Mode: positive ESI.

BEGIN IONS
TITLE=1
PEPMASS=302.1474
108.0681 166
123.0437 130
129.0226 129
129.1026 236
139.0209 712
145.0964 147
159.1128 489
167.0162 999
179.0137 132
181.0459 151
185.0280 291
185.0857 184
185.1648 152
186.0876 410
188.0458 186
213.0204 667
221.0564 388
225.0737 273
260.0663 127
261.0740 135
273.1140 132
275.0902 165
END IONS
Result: Small ions: 159.1128 C7H15N2O2+, 145.0964 C6H13N2O2+, 123.0437 C7H7O2+. It comes off at 56 s.

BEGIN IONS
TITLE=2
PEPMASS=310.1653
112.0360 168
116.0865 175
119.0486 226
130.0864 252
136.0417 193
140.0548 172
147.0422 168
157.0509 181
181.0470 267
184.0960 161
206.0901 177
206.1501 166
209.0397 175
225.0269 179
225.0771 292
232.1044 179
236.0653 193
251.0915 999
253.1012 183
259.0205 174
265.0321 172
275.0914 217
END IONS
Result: [M]+ of C16H24NO5; best candidate, uncertain: Sinapine, COc1cc(C=CC(=O)OCC[N+](C)(C)C)cc(OC)c1O. Some main peaks are unassigned, so the spectrum may be mixed. It comes off at 89 s.

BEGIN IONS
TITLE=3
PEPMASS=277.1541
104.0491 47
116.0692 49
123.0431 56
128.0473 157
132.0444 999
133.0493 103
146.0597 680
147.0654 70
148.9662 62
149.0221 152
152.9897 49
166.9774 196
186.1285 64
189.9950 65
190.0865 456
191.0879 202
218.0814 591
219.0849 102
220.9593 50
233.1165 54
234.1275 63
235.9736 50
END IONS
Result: Tentative composition C15H21N2O3+. Estimated probability 0.68. It comes off at 90 s.
Fragment ions: 104.0491 C7H6N+; 123.0431 C7H7O2+; 132.0444 C8H6NO+; 146.0597 C9H8NO+; 149.0221 C8H5O3+; 190.0865 C11H12NO2+ (C4H9NO lost); 218.0814 C12H12NO3+ (C3H9N lost); 233.1165 C14H17O3+ (CH4N2 lost)
Structure candidates for C15H21N2O3 [M]+, most likely first: C[N+](C)(C)CCOC(=O)CC1C(=O)Nc2ccccc21 (in silico) (0.13); C[N+](C)(C)CCOC(=O)Cc1c[nH]c2ccc(O)cc12 (in silico) (0.03); not listed (0.84)

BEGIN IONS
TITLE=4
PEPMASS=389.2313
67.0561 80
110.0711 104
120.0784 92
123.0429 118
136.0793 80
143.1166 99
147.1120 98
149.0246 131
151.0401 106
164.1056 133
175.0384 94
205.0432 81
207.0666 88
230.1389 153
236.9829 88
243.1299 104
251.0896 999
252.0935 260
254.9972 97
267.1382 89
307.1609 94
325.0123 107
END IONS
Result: Tentative composition C23H33O5+. Estimated probability 0.56. It comes off at 108 s.
Fragment ions: 123.0429 C7H7O2+; 175.0384 C10H7O3+; 251.0896 C13H15O5+

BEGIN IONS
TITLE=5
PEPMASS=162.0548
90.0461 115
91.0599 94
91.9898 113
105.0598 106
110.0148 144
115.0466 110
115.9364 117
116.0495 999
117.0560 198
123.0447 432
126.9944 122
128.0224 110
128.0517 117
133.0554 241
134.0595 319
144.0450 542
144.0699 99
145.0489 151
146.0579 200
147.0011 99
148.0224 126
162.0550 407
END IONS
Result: Ion formula C9H8NO2+; adduct and structure open. May be an in-source fragment. It comes off at 111 s.

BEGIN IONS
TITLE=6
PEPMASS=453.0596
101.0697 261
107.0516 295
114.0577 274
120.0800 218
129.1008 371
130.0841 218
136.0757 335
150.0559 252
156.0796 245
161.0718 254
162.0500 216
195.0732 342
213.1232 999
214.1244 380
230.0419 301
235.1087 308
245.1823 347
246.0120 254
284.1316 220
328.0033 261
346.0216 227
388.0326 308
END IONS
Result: Small ions: 156.0796 C11H10N+, 136.0757 C8H10NO+, 120.0800 C8H10N+. Possible markers: 136.0757 (tyrosine immonium), 120.0800 (phenylalanine immonium). It comes off at 113 s.

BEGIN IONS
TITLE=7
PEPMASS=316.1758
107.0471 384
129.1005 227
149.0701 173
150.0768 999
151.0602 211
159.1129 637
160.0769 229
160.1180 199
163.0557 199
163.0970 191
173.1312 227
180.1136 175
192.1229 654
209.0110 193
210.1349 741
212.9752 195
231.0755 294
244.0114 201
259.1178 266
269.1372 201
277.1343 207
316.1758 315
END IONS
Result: Small ions: 173.1312 C13H17+, 150.0768 C6H8N5+. It comes off at 133 s.

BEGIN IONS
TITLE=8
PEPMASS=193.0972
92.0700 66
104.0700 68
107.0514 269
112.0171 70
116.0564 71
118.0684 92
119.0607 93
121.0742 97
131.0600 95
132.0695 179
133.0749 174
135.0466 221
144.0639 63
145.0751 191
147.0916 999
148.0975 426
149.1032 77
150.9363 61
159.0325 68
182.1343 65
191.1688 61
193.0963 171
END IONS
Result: Ion C10H13N2O2+, likely [M+H]+ of C10H12N2O2; structure open. This scan alone may not settle the call. Estimated probability 0.71. It comes off at 166 s.
Fragment ions: 104.0700 C4H10NO2+ (C6H3N lost); 119.0607 C7H7N2+ (C3H6O2 lost); 131.0600 C8H7N2+ (C2H6O2 lost); 133.0749 C8H9N2+ (C2H4O2 lost); 145.0751 C9H9N2+ (CH4O2 lost); 147.0916 C9H11N2+ (CH2O2 lost); 193.0963 C10H13N2O2+ (precursor)

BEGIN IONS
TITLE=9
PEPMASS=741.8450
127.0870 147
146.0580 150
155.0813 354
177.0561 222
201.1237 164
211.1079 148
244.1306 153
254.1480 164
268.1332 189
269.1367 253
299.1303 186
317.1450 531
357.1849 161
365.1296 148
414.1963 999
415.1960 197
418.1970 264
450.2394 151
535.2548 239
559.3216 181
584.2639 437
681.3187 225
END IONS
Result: Small ions: 155.0813 C7H11N2O2+. It comes off at 181 s.

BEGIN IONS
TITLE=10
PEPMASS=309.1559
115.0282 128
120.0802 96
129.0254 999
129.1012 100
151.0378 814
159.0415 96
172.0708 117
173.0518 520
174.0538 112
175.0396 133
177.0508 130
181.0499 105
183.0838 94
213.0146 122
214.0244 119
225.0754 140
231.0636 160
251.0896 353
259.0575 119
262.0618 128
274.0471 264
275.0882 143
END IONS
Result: Small ions: 172.0708 C6H10N3O3+, 120.0802 C8H10N+. It comes off at 191 s.

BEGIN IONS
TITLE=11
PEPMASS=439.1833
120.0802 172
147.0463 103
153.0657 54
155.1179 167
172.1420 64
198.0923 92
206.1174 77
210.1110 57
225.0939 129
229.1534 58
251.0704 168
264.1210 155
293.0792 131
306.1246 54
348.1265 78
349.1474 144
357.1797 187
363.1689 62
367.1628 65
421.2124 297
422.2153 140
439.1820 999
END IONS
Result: Ion C22H28N2NaO6+, likely [M+Na]+ of C22H28N2O6; structure open. This ion alone may not settle the call. Estimated probability 0.90. It comes off at 217 s.
Fragment ions: 120.0802 C8H10N+; 153.0657 C7H9N2O2+; 155.1179 C8H15N2O+; 206.1174 C12H16NO2+; 210.1110 C11H16NO3+; 229.1534 C11H21N2O3+; 251.0704 C16H11O3+; 349.1474 C16H24NNaO6+•; 357.1797 C20H25N2O4+ (C2H3NaO2 lost); 363.1689 C22H23N2O3+ (H5NaO3 lost); 439.1820 C22H28N2NaO6+ (precursor)

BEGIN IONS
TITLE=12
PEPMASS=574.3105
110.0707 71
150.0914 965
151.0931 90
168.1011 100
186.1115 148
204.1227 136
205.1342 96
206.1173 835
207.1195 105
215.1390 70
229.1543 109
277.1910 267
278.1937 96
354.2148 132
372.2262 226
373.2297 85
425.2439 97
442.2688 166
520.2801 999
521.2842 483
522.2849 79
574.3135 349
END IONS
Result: Losses from the precursor: C5H8O4 to 442.2688. Small ions: 150.0914 C9H12NO+, 110.0707 C5H8N3+. It comes off at 222 s.

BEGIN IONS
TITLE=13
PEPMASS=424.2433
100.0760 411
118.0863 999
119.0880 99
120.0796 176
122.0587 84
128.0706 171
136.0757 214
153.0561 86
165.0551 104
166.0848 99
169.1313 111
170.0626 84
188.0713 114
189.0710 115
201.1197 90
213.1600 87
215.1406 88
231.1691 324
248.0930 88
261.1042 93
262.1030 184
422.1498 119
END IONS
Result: Small ions: 136.0757 C8H10NO+, 128.0706 C6H10NO2+, 118.0863 C5H12NO2+, 100.0760 C5H10NO+. Possible markers: 136.0757 (tyrosine immonium). It comes off at 224 s.

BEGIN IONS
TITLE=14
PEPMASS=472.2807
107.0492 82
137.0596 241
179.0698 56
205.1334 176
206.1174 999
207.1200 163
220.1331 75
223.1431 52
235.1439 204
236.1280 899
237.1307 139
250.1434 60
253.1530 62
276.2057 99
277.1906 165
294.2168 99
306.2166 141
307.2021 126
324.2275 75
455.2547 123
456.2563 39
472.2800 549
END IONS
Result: Tentative composition C26H38N3O5+. Estimated probability 0.64. It comes off at 226 s.
Fragment ions: 107.0492 C7H7O+; 137.0596 C8H9O2+; 179.0698 C10H11O3+; 205.1334 C12H17N2O+; 206.1174 C12H16NO2+; 220.1331 C13H18NO2+; 223.1431 C12H19N2O2+; 235.1439 C13H19N2O2+; 236.1280 C13H18NO3+; 250.1434 C14H20NO3+; 253.1530 C13H21N2O3+; 276.2057 C16H26N3O+; 277.1906 C16H25N2O2+; 294.2168 C16H28N3O2+; 306.2166 C17H28N3O2+; 307.2021 C20H25N3+•; 324.2275 C17H30N3O3+; 472.2800 C26H38N3O5+ (precursor)
Structure candidates for C26H37N3O5 [M+H]+, most likely first: COc1cc(CCC(=O)NCCCN(CCCCN)C(=O)CCc2ccc(O)cc2)ccc1O (in silico) (0.07); COc1cc(CCC(=O)NCCCCNCCCNC(=O)CCc2ccc(O)cc2)ccc1O (in silico) (0.03); not listed (0.90)

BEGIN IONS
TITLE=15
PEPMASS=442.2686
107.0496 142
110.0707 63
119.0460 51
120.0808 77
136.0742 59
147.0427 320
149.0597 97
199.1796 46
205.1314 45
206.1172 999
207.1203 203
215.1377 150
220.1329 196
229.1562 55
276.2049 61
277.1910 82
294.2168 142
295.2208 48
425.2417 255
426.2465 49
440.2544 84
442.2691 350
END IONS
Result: Ion C25H36N3O4+, likely [M+H]+ of C25H35N3O4; structure open. Likely class: Phenols. Estimated probability 0.81. It comes off at 231 s.
Fragment ions: 107.0496 C7H7O+; 110.0707 C5H8N3+; 120.0808 C8H10N+; 147.0427 C9H7O2+; 149.0597 C9H9O2+; 199.1796 C11H23N2O+; 206.1172 C12H16NO2+; 215.1377 C10H19N2O3+; 220.1329 C13H18NO2+; 277.1910 C16H25N2O2+; 294.2168 C16H28N3O2+; 425.2417 C25H33N2O4+ (NH3 lost); 442.2691 C25H36N3O4+ (precursor)
Structure candidates for C25H35N3O4 [M+H]+, most likely first: NCCCCN(CCCNC(=O)CCc1ccc(O)cc1)C(=O)CCc1ccc(O)cc1 (in silico) (0.11); O=C(CCc1ccc(O)cc1)NCCCCNCCCNC(=O)CCc1ccc(O)cc1 (in silico) (0.05); not listed (0.84)

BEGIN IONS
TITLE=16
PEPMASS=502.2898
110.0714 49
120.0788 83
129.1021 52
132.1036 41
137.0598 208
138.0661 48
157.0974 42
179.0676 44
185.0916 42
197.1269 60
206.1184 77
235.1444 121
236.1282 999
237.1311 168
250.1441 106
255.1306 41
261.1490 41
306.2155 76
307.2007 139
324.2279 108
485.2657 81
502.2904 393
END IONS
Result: Tentative composition C27H40N3O6+. Estimated probability 0.60. It comes off at 234 s.
Fragment ions: 110.0714 C5H8N3+; 129.1021 C6H13N2O+; 137.0598 C8H9O2+; 157.0974 C7H13N2O2+; 185.0916 C8H13N2O3+; 197.1269 C10H17N2O2+; 235.1444 C13H19N2O2+; 236.1282 C13H18NO3+; 306.2155 C17H28N3O2+; 307.2007 C17H27N2O3+; 324.2279 C17H30N3O3+; 502.2904 C27H40N3O6+ (precursor)
Structure candidates for C27H39N3O6 [M+H]+, most likely first: COc1cc(CCC(=O)NCCCN(CCCCN)C(=O)CCc2ccc(O)c(OC)c2)ccc1O (in silico) (0.09); COc1cc(CCC(=O)NCCCCNCCCNC(=O)CCc2ccc(O)c(OC)c2)ccc1O (in silico) (0.04); not listed (0.87)

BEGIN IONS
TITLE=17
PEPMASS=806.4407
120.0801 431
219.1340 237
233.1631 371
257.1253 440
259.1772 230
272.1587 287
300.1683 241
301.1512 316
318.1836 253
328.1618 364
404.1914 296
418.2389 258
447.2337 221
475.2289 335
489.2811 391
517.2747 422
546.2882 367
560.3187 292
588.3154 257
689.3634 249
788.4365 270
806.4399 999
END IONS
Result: Tentative composition C37H60N9O11+. Estimated probability 0.71. It comes off at 236 s.
Fragment ions: 120.0801 C8H10N+; 257.1253 C11H13N8+; 272.1587 C12H22N3O4+; 301.1512 C13H17N8O+; 806.4399 C37H60N9O11+ (precursor)

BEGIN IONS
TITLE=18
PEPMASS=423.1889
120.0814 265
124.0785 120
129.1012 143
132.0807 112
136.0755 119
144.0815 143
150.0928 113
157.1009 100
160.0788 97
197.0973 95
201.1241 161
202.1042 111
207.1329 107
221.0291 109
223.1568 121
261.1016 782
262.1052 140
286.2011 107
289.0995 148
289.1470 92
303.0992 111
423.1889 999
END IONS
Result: Tentative composition C22H28N2NaO5+. This ion alone may not settle the call. It comes off at 241 s.

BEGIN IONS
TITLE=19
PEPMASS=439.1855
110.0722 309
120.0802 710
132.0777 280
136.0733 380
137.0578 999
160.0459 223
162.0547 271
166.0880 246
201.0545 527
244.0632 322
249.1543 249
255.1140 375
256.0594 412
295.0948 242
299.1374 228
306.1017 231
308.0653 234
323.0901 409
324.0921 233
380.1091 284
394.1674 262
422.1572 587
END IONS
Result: Losses from the precursor: NH3 to 422.1572. Small ions: 120.0802 C8H10N+. Possible markers: 120.0802 (phenylalanine immonium). It comes off at 259 s.

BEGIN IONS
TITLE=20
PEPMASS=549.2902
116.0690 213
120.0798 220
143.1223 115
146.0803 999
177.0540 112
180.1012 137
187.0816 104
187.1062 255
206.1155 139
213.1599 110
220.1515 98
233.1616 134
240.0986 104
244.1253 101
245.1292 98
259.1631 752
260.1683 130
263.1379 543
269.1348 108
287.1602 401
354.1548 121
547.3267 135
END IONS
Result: Small ions: 146.0803 C6H12NO3+, 120.0798 C8H10N+. Possible markers: 120.0798 (phenylalanine immonium). It comes off at 260 s.

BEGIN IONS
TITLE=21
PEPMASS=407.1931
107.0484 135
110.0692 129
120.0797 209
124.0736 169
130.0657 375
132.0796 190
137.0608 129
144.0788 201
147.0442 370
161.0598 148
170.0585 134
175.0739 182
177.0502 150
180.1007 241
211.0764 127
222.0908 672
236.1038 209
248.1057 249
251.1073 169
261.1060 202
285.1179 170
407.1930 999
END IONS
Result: Ion C22H28N2NaO4+, likely [M+Na]+ of C22H28N2O4; structure open. This ion alone may not settle the call. Estimated probability 0.74. It comes off at 262 s.
Fragment ions: 107.0484 C7H7O+; 120.0797 C8H10N+; 124.0736 C5H11NNaO+; 130.0657 C9H8N+; 132.0796 C9H10N+; 144.0788 C8H11NNa+; 147.0442 C9H7O2+; 161.0598 C10H9O2+; 175.0739 C11H11O2+; 180.1007 C10H14NO2+; 222.0908 C15H12NO+; 236.1038 C14H15NNaO+; 248.1057 C17H14NO+; 407.1930 C22H28N2NaO4+ (precursor)

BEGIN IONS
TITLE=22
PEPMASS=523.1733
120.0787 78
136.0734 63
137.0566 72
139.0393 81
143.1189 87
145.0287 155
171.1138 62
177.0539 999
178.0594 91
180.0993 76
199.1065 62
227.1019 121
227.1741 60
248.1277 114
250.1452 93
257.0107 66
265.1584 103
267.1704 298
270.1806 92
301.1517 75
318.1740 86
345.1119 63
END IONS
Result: Ion C24H31N2O9S+, likely [M+H]+ of C24H30N2O9S; structure open. This scan alone may not settle the call. Estimated probability 0.91. It comes off at 263 s.
Fragment ions: 139.0393 C7H7O3+; 145.0287 C9H5O2+; 177.0539 C10H9O3+; 199.1065 C9H15N2O3+; 227.1019 C10H15N2O4+; 227.1741 C12H23N2O2+; 248.1277 C14H18NO3+; 257.0107 C10H9O6S+; 267.1704 C14H23N2O3+
Structure candidates for C24H30N2O9S [M+H]+, most likely first: COc1cc(CCC(=O)NCCCCNC(=O)C=Cc2ccc(OS(=O)(=O)O)c(OC)c2)ccc1O (in silico) (0.17); not listed (0.83)

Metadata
The study covers: Homo sapiens, Rattus norvegicus
Mass spectrometer: maXis
Preparation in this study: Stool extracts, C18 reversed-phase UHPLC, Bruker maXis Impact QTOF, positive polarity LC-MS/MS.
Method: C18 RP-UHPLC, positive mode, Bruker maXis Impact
Material: stool
Title: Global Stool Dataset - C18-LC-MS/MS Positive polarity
